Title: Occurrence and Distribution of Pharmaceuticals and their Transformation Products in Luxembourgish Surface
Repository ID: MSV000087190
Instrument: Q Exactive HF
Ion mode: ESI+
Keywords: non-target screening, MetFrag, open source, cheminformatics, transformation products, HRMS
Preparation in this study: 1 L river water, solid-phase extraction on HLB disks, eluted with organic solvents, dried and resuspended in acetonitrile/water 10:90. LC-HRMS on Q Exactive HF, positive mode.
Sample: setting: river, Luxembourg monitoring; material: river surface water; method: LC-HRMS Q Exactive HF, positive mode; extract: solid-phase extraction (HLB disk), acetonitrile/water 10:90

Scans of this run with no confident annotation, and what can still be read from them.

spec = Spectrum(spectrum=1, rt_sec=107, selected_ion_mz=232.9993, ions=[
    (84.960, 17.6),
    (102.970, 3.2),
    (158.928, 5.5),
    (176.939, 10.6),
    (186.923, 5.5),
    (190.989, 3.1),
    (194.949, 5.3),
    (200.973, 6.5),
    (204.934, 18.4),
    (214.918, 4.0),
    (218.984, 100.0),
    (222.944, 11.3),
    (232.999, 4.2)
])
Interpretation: Likely inorganic or metal-containing ion. Confidence 0.80.

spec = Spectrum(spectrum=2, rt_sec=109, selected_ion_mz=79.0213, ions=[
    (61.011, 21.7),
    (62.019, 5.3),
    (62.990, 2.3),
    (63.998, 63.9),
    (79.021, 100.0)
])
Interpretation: C2H6OS, seen as [M+H]+; assigned to Dimethyl sulfoxide, C[S+](C)[O-]. Confidence 0.90.
Peak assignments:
61.011 = C2H5S+ (loss of H2O)
79.021 = precursor
Chance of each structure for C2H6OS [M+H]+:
Dimethyl sulfoxide, C[S+](C)[O-] 90%
other 10%

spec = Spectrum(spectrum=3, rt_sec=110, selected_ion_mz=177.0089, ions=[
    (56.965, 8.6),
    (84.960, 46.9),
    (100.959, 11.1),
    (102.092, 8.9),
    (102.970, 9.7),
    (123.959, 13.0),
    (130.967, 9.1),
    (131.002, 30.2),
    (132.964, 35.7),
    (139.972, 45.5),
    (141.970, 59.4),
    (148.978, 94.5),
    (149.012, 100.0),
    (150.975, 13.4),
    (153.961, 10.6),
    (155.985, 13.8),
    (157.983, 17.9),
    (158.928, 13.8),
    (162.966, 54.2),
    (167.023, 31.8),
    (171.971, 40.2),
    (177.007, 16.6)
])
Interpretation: Likely inorganic or metal-containing ion. Confidence 0.80.

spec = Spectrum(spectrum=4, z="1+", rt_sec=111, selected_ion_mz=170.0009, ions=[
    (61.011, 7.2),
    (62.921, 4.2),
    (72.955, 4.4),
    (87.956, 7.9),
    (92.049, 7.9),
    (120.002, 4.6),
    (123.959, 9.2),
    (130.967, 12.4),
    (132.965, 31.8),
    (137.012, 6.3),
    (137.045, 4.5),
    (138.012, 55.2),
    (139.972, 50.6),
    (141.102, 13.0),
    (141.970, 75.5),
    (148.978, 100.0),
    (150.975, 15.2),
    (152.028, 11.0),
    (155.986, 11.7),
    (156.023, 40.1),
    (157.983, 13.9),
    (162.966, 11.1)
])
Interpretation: Likely inorganic or metal-containing ion. Confidence 0.80.

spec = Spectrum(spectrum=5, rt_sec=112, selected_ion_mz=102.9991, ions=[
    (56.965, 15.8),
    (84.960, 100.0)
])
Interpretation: Likely inorganic or metal-containing ion. Confidence 0.80.

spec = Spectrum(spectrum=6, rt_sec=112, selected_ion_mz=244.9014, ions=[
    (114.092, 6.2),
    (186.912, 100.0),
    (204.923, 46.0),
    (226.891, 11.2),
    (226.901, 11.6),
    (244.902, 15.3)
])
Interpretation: Likely inorganic or metal-containing ion. Confidence 0.65.

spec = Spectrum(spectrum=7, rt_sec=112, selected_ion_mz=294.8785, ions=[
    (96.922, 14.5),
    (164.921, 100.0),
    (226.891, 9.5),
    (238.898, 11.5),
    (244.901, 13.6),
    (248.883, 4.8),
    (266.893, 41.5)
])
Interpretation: Likely inorganic or metal-containing ion. Confidence 0.80.

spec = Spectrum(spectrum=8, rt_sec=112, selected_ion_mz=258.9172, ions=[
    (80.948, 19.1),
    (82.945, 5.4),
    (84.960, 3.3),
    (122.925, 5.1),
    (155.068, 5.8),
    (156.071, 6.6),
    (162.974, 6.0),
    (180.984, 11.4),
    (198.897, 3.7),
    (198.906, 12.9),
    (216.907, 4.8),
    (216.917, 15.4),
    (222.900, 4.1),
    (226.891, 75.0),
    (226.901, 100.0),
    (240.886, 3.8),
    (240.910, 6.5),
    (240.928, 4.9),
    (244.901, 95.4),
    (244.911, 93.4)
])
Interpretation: Likely inorganic or metal-containing ion. Confidence 0.80.
